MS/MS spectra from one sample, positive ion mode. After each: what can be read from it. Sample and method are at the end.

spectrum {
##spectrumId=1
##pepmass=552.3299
• 184.0742 / 100 C5H15NO4P+
• 86.0967 / 39 C5H12N+
• 125.0006 / 38 C2H6O4P+
• 104.1075 / 33 C5H14NO+
• 98.9841 / 12 H4O4P+
• 552.3329 / 8 precursor
• 185.0782 / 6
• 534.3149 / 5
• 87.1001 / 4
• 116.9952 / 4
• 550.3109 / 3
• 79.0532 / 3
• 143.0103 / 3
• 93.0711 / 3
}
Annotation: A weak lead: PC 18:1;O, C26H50NO9P, [M+H]+. Estimated probability 0.73. It comes off at 170 s.

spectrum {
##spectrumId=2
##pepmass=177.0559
• 149.0244 / 100 C8H5O3+ (loss of C2H4)
• 121.0326 / 23
• 111.0446 / 15 C6H7O2+ (loss of C4H2O)
• 93.0331 / 11 C6H5O+ (loss of C4H4O2)
• 167.0341 / 10
• 150.0265 / 5
• 91.0535 / 4
• 108.0452 / 2
• 122.0482 / 2
}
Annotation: Tentatively Monoethyl phthalate, CCOC(=O)c1ccccc1C(=O)O (C10H10O4, [M+H-H2O]+). This scan alone may not settle the call. Estimated probability 0.53. It comes off at 192 s.
Possible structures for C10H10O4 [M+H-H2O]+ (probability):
- Monoethyl phthalate, CCOC(=O)c1ccccc1C(=O)O: 0.53
- none of these: 0.47

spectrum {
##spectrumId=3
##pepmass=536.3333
• 184.0738 / 100 C5H15NO4P+
• 86.0965 / 43 C5H12N+
• 125.0001 / 30 C2H6O4P+
• 104.1073 / 14 C5H14NO+
• 518.3273 / 8 C26H49NO7P+ (loss of H2O)
• 91.0529 / 6
• 98.9863 / 6
• 81.0698 / 6 C6H9+
• 185.0738 / 5
• 143.0137 / 4
• 95.0837 / 4
• 105.0694 / 4
• 79.0544 / 3
• 186.0762 / 3
}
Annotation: Ion C26H51NO8P+, likely [M+H]+ of C26H50NO8P; structure open. Class: Glycerophospholipids. Estimated probability 0.97. It comes off at 181 s.

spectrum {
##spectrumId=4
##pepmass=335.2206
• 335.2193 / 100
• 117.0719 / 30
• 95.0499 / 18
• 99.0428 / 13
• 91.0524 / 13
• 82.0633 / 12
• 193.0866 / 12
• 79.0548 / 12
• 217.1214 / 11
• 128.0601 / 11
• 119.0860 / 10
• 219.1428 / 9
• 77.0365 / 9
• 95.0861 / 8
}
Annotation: The ion is C18H32NaO4+. This ion alone may not settle the call. It comes off at 202 s.

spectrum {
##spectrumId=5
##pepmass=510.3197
• 184.0747 / 100
• 125.0002 / 48 C2H6O4P+
• 86.0965 / 48 C5H12N+
• 104.1071 / 27 C5H14NO+
• 98.9873 / 9
• 510.3198 / 6 precursor
• 185.0797 / 6
• 143.0111 / 4 C2H8O5P+
• 87.0971 / 2
}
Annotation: A weak lead: LPC 16:1;O, C24H48NO8P, [M+H]+. Estimated probability 0.91. It comes off at 183 s.

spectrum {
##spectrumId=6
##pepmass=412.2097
• 184.0741 / 100 C5H15NO4P+
• 86.0961 / 69 C5H12N+
• 124.9995 / 44 C2H6O4P+
• 104.1079 / 24 C5H14NO+
• 412.2095 / 22 precursor
• 91.0535 / 11 C7H7+
• 79.0545 / 9 C6H7+
• 152.0830 / 9
• 98.9837 / 7 H4O4P+
• 81.0712 / 7 C6H9+
• 137.0471 / 7
• 127.0291 / 7
• 143.0117 / 6 C2H8O5P+
• 105.0555 / 6 C4H9O3+
}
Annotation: A weak lead: LPC 9:1;O, C17H34NO8P, [M+H]+. Estimated probability 0.85. It comes off at 156 s.

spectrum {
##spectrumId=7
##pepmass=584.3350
• 184.0751 / 100
• 86.0966 / 53 C5H12N+
• 104.1072 / 40 C5H14NO+
• 125.0002 / 40 C2H6O4P+
• 98.9852 / 9 H4O4P+
• 91.0548 / 7 C7H7+
• 79.0552 / 6 C6H7+
• 105.0696 / 5 C8H9+
• 185.0791 / 4
• 143.0101 / 4
• 566.3145 / 3
• 567.3179 / 3
• 126.0040 / 3
• 582.3270 / 2
}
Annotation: A weak lead: LPC 22:6;O, C30H50NO8P, [M+H]+. Estimated probability 0.58. It comes off at 187 s.

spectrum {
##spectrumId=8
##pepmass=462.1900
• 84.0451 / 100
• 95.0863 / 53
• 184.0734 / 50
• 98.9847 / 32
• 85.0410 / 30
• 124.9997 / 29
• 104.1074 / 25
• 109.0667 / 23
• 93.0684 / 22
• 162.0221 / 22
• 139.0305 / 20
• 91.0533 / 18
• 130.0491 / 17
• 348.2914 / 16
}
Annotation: Fragments with one fitting formula: 104.1074 C5H14NO+, 95.0863 C7H11+, 85.0410 C3H5N2O+, 84.0451 C4H6NO+. It comes off at 161 s.

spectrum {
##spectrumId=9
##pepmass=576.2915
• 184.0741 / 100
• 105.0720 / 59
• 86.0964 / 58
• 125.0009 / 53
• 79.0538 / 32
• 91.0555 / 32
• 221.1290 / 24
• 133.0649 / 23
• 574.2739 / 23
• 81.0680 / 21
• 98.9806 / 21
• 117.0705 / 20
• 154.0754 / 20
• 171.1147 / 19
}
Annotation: Fragments with one fitting formula: 117.0705 C9H9+, 91.0555 C7H7+, 86.0964 C5H12N+. It comes off at 167 s.

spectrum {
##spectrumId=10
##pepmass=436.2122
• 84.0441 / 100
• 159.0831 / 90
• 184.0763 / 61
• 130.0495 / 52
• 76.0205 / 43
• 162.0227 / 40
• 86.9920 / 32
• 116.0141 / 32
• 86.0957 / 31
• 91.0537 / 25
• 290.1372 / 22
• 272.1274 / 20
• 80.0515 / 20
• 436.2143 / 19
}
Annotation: Ranked ion formulas (unconfirmed): C18H34N3O7S+ (score 0.09, explains 87%). Fragments with one fitting formula: 86.0957 C5H12N+. It comes off at 157 s.

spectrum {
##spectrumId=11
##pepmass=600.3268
• 184.0742 / 100 C5H15NO4P+
• 86.0963 / 53 C5H12N+
• 125.0003 / 44 C2H6O4P+
• 104.1073 / 33 C5H14NO+
• 98.9840 / 8 H4O4P+
• 143.0107 / 7 C2H8O5P+
• 91.0537 / 5 C7H7+
• 79.0547 / 5 C6H7+
• 600.3247 / 4 precursor
• 582.3220 / 3
• 95.0865 / 3
• 87.1001 / 3
• 185.0732 / 3
• 81.0696 / 2
}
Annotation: Ion C30H51NO9P+, likely [M+H]+ of C30H50NO9P; structure open. Class: Glycerophospholipids. Estimated probability 0.72. It comes off at 180 s.

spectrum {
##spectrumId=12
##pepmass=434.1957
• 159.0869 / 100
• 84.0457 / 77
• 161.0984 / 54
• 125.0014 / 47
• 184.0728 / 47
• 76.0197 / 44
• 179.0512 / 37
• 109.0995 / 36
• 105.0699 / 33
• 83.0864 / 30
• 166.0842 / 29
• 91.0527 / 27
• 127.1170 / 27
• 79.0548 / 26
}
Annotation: Fragments with one fitting formula: 105.0699 C8H9+, 84.0457 C4H6NO+, 83.0864 C6H11+, 79.0548 C6H7+. It comes off at 159 s.

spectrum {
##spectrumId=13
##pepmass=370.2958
• 85.0281 / 100 C4H5O2+
• 268.2642 / 28 C17H34NO+
• 370.2942 / 25 precursor
• 149.0239 / 24
• 119.0865 / 17 C9H11+
• 86.0340 / 16
• 81.0681 / 13
• 107.0511 / 12
• 123.0824 / 12
• 79.0527 / 11
• 171.1226 / 9
• 121.1019 / 9 C9H13+
• 137.0605 / 9 C8H9O2+
• 95.0516 / 8
}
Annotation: Tentative composition C21H40NO4+. Estimated probability 0.85. It comes off at 195 s.

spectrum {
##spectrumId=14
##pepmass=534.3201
• 184.0749 / 100
• 86.0965 / 62 C5H12N+
• 125.0002 / 51 C2H6O4P+
• 104.1073 / 37 C5H14NO+
• 534.3182 / 11 precursor
• 98.9846 / 8 H4O4P+
• 87.1003 / 5
• 185.0793 / 4
• 143.0091 / 3
• 81.0346 / 2
}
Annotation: Probably PC 18:2, C26H48NO8P, as [M+H]+. Estimated probability 0.71. It comes off at 189 s.

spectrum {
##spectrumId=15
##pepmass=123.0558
• 123.0558 / 100 precursor
• 80.0501 / 63 C5H6N+ (loss of HNCO)
• 96.0450 / 27 C5H6NO+ (loss of HCN)
• 81.0528 / 5
• 81.0692 / 5
• 78.0339 / 4 C5H4N+ (loss of CH3NO)
• 106.0317 / 4
• 117.9574 / 4
• 90.9462 / 2
• 80.0951 / 2
}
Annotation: Likely Nicotinamide, NC(=O)c1cccnc1 (C6H6N2O, [M+H]+). Class: Pyridines and derivatives. Estimated probability 0.89. It comes off at 208 s.
Possible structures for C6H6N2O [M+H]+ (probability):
- Nicotinamide, NC(=O)c1cccnc1: 0.89
- none of these: 0.11

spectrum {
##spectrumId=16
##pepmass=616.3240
• 184.0739 / 100 C5H15NO4P+
• 86.0968 / 56 C5H12N+
• 104.1064 / 40 C5H14NO+
• 125.0012 / 33 C2H6O4P+
• 185.0811 / 8 C9H13O4+
• 93.0678 / 6
• 79.0545 / 5 C6H7+
• 143.0105 / 5 C2H8O5P+
• 616.3276 / 4 precursor
• 81.0674 / 4
• 98.9877 / 3
• 105.0724 / 3
• 97.0703 / 3
• 614.3054 / 3
}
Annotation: A weak lead: LPC 22:6;O3, C30H50NO10P, [M+H]+. Estimated probability 0.65. It comes off at 173 s.

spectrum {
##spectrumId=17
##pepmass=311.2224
• 293.2128 / 100 C18H29O3+ (loss of H2O)
• 81.0696 / 50 C6H9+
• 91.0553 / 38 C7H7+
• 156.0758 / 30
• 108.0435 / 24
• 79.0540 / 23 C6H7+
• 93.0695 / 23 C7H9+
• 83.0862 / 17 C6H11+
• 95.0857 / 15 C7H11+
• 93.0484 / 14
• 92.0532 / 13
• 294.2138 / 13
• 95.0501 / 12 C6H7O+
• 135.1175 / 12 C10H15+
}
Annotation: Ion C18H31O4+, likely [M+H]+ of C18H30O4; structure open. Estimated probability 0.77. It comes off at 207 s.

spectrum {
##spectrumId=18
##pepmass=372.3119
• 85.0293 / 100 C4H5O2+
• 372.3132 / 21 precursor
• 91.0543 / 19 C7H7+
• 79.0556 / 14 C6H7+
• 268.2677 / 12
• 84.0815 / 9 C5H10N+
• 95.0488 / 9 C6H7O+
• 86.0329 / 8
• 144.1030 / 7 C7H14NO2+
• 167.0977 / 6
• 129.0754 / 6
• 156.0925 / 5
• 83.0510 / 5
• 81.0327 / 5 C5H5O+
}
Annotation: Tentative composition C21H42NO4+. Class: Fatty Acyls. Estimated probability 0.89. It comes off at 200 s.

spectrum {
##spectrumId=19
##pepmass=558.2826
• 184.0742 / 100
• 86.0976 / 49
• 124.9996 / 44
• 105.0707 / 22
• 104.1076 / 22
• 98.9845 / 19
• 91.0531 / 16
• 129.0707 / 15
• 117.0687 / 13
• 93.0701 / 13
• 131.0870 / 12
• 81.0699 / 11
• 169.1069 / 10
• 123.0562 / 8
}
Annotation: Fragments with one fitting formula: 131.0870 C10H11+, 129.0707 C10H9+, 105.0707 C8H9+, 104.1076 C5H14NO+, 93.0701 C7H9+, 86.0976 C5H12N+, 81.0699 C6H9+. It comes off at 177 s.

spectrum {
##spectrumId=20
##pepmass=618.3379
• 184.0743 / 100 C5H15NO4P+
• 125.0008 / 37 C2H6O4P+
• 104.1080 / 32 C5H14NO+
• 92.0501 / 32 C6H6N+
• 311.0829 / 29 C18H16O3P+
• 86.0969 / 26 C5H12N+
• 156.0767 / 24
• 108.0443 / 20 C6H6NO+
• 156.0117 / 10
• 185.0744 / 10
• 154.0595 / 7
• 245.1050 / 6
• 110.0622 / 6
• 173.0582 / 6 C4H14O5P+
}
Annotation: A weak lead: PC 22:4;O2, C30H52NO10P, [M+H]+. Estimated probability 0.62. It comes off at 167 s.

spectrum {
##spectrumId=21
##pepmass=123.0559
• 123.0558 / 100 precursor
• 80.0487 / 43 C5H6N+ (loss of HNCO)
• 78.0351 / 15 C5H4N+ (loss of CH3NO)
• 106.0292 / 8 C6H4NO+ (loss of NH3)
}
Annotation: Likely Nicotinamide, NC(=O)c1cccnc1 (C6H6N2O, [M+H]+). Class: Pyridines and derivatives. Estimated probability 0.87. It comes off at 172 s.
Possible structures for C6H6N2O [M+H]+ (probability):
- Nicotinamide, NC(=O)c1cccnc1: 0.87
- none of these: 0.13

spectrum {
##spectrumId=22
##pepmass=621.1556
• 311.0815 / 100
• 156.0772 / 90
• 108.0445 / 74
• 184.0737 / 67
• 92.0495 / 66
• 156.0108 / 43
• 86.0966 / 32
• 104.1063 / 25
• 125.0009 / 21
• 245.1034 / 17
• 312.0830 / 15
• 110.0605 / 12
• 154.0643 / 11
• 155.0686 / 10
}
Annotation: The ion at 311.0815 would be the monomer if this is a proton-bound dimer. Fragments with one fitting formula: 104.1063 C5H14NO+, 92.0495 C6H6N+, 86.0966 C5H12N+. It comes off at 166 s.

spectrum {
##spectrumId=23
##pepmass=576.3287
• 184.0742 / 100 C5H15NO4P+
• 86.0962 / 50 C5H12N+
• 104.1077 / 39 C5H14NO+
• 125.0006 / 33 C2H6O4P+
• 576.3329 / 8 precursor
• 79.0535 / 5 C6H7+
• 116.9975 / 3
• 143.0113 / 3
• 81.0695 / 3
• 93.0712 / 3
• 95.0501 / 3
• 91.0546 / 3
• 558.3224 / 3
• 119.0845 / 3
}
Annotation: Ion C28H51NO9P+, likely [M+H]+ of C28H50NO9P; structure open. Class: Glycerophospholipids. Estimated probability 0.94. It comes off at 178 s.

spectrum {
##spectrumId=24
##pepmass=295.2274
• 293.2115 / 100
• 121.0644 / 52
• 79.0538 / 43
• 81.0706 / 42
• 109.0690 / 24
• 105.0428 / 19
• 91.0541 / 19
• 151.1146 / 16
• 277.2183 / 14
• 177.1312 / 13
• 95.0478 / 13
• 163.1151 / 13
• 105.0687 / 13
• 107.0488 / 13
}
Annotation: Ion C18H31O3+, likely [M+H]+ of C18H30O3; structure open. It comes off at 207 s.

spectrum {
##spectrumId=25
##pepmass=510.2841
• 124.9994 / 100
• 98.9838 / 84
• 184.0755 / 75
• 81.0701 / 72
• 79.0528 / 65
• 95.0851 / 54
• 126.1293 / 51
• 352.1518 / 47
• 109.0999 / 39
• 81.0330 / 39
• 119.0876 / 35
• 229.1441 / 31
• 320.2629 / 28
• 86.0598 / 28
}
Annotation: Fragments with one fitting formula: 86.0598 C4H8NO+, 81.0701 C6H9+. It comes off at 175 s.

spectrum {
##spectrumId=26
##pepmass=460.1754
• 84.0445 / 100 C4H6NO+
• 85.0401 / 55 C3H5N2O+
• 177.0345 / 52
• 76.0215 / 41 C2H6NS+
• 93.0694 / 39 C7H9+
• 130.0509 / 33 C5H8NO3+
• 131.0457 / 31 C4H7N2O3+
• 79.0530 / 21
• 91.0549 / 19 C7H7+
• 179.0489 / 19
• 162.0206 / 17
• 184.0764 / 16
• 113.0334 / 15
• 107.0854 / 14 C8H11+
}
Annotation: Tentative composition C19H30N3O8S+. Estimated probability 0.61. It comes off at 156 s.
Possible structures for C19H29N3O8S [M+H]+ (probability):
- CCC=CC=CC(CC(=O)O)SCC(NC(=O)CCC(N)C(=O)O)C(=O)NCC(=O)O (in silico): 0.10
- none of these: 0.90

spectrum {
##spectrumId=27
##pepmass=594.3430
• 184.0747 / 100
• 86.0968 / 73 C5H12N+
• 125.0001 / 38 C2H6O4P+
• 592.3257 / 22
• 104.1051 / 21
• 185.0761 / 16
• 98.9846 / 12 H4O4P+
• 107.0860 / 11 C8H11+
• 143.0116 / 10 C2H8O5P+
• 141.0680 / 7 C4H14O3P+
• 87.0974 / 7
• 121.0625 / 6
• 117.0722 / 6
• 172.0997 / 6
}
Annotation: Tentative composition C28H53NO10P+. Estimated probability 0.80. It comes off at 165 s.

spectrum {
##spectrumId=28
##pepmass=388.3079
• 85.0290 / 100 C4H5O2+
• 388.3066 / 22 precursor
• 86.0329 / 10
• 144.1040 / 7
• 107.0475 / 5
• 81.0675 / 5
• 143.0835 / 4
• 93.0684 / 4
• 83.0871 / 3
• 84.0805 / 3
• 204.1271 / 3
• 169.1031 / 3
• 129.0795 / 3
• 172.0758 / 3
}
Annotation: Tentative composition C21H42NO5+. This scan alone may not settle the call. Estimated probability 0.90. It comes off at 188 s.

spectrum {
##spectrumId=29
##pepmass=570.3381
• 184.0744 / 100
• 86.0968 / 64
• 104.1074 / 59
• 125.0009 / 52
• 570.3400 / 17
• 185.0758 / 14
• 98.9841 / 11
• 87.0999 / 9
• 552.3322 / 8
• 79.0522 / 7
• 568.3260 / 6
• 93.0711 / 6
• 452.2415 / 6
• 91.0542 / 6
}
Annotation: Fragments with one fitting formula: 104.1074 C5H14NO+, 93.0711 C7H9+, 91.0542 C7H7+, 86.0968 C5H12N+. It comes off at 172 s.

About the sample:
Source: Mus musculus
Instrument: maXis
Health: uninfected control
Material: heart tissue
Data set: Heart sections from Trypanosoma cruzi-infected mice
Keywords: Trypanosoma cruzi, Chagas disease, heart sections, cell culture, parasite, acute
